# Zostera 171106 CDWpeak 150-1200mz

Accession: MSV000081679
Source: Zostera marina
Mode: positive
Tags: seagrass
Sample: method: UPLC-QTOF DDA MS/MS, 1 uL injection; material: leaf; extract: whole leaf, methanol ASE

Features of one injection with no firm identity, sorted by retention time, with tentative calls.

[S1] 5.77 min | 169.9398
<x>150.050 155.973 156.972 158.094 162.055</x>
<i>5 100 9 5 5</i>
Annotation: Likely inorganic or metal-containing ion. (p = 0.65)

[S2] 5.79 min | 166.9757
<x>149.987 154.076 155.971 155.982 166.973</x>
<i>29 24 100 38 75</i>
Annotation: Likely inorganic or metal-containing ion. (p = 0.65)

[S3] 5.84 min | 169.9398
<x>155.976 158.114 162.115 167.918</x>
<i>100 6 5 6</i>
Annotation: Likely inorganic or metal-containing ion. (p = 0.65)

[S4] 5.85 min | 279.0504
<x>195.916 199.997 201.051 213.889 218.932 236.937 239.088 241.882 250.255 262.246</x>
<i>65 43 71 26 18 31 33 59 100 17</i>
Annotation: Likely inorganic or metal-containing ion. A better scan would help confirm this. (p = 0.78)

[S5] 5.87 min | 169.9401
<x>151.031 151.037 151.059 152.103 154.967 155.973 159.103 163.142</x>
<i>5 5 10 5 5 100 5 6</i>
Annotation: Likely inorganic or metal-containing ion. A better scan would help confirm this. (p = 0.78)

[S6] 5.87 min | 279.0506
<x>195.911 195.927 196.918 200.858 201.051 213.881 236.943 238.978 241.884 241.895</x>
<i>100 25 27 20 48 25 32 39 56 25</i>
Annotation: Likely inorganic or metal-containing ion. (p = 0.80)

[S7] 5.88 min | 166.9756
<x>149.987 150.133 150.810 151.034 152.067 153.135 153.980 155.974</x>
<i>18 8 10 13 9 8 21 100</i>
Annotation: Likely inorganic or metal-containing ion. (p = 0.65)

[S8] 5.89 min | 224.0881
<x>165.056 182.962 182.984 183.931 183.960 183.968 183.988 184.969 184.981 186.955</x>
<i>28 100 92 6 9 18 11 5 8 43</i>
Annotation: Likely inorganic or metal-containing ion. (p = 0.80)

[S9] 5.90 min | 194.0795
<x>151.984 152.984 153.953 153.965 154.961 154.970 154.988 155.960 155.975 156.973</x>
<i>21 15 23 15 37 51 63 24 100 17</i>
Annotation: Likely inorganic or metal-containing ion. A better scan would help confirm this. (p = 0.65)

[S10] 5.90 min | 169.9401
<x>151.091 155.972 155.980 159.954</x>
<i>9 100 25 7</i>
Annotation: Likely inorganic or metal-containing ion. (p = 0.65)

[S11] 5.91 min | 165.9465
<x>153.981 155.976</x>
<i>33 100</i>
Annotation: Likely inorganic or metal-containing ion. A better scan would help confirm this. (p = 0.67)

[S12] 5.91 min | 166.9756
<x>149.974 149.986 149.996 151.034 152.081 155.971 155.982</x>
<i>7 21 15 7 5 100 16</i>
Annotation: Likely inorganic or metal-containing ion. (p = 0.80)

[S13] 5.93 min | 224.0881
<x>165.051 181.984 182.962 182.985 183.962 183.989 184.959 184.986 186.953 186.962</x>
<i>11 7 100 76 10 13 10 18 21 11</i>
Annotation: Likely inorganic or metal-containing ion. (p = 0.80)

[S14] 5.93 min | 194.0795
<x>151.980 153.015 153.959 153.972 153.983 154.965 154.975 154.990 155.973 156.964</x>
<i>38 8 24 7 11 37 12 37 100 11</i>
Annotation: Likely inorganic or metal-containing ion. A better scan would help confirm this. (p = 0.69)

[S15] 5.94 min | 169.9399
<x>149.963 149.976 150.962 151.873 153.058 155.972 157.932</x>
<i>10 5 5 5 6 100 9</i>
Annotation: Likely inorganic or metal-containing ion. (p = 0.65)

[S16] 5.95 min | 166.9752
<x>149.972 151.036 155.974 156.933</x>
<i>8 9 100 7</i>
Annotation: Likely inorganic or metal-containing ion. (p = 0.65)

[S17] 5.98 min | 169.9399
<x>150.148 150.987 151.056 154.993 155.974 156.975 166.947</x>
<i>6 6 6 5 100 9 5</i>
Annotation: Likely inorganic or metal-containing ion. (p = 0.65)

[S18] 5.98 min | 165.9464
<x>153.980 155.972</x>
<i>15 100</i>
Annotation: Likely inorganic or metal-containing ion. A better scan would help confirm this. (p = 0.71)

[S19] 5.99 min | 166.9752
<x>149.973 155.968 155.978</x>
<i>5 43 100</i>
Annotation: Likely inorganic or metal-containing ion. A better scan would help confirm this. (p = 0.75)

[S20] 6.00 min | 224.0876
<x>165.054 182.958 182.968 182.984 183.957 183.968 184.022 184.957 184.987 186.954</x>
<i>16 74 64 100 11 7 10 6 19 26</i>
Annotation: Likely inorganic or metal-containing ion. (p = 0.80)

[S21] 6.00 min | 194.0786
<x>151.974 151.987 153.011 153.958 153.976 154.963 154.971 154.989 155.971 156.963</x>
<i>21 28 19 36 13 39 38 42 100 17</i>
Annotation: Likely inorganic or metal-containing ion. A better scan would help confirm this. (p = 0.69)

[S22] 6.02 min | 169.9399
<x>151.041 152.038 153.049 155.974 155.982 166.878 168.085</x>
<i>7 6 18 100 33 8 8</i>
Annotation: Likely inorganic or metal-containing ion. (p = 0.65)

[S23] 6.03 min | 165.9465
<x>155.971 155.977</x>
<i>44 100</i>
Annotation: Likely inorganic or metal-containing ion. A better scan would help confirm this. (p = 0.72)

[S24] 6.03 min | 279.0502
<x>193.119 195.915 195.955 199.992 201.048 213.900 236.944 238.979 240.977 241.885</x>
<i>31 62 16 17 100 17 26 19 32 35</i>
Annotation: Likely inorganic or metal-containing ion. (p = 0.65)

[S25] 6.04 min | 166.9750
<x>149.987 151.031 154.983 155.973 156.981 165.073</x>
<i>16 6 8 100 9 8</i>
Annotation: Likely inorganic or metal-containing ion. (p = 0.80)

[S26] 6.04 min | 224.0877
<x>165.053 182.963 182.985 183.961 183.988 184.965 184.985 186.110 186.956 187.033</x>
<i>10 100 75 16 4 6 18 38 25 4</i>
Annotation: Likely inorganic or metal-containing ion. (p = 0.80)

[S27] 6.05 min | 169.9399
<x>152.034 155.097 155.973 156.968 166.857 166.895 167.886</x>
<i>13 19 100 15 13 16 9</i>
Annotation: Likely inorganic or metal-containing ion. (p = 0.65)

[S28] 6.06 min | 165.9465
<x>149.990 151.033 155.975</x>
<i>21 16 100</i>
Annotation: Likely inorganic or metal-containing ion. A better scan would help confirm this. (p = 0.73)

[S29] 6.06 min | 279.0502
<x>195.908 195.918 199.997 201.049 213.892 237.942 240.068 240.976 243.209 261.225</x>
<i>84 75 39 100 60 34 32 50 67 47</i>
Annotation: Likely inorganic or metal-containing ion. A better scan would help confirm this. (p = 0.72)

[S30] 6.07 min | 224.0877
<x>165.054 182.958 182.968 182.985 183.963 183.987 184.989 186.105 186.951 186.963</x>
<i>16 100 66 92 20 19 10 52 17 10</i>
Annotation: Likely inorganic or metal-containing ion. (p = 0.80)
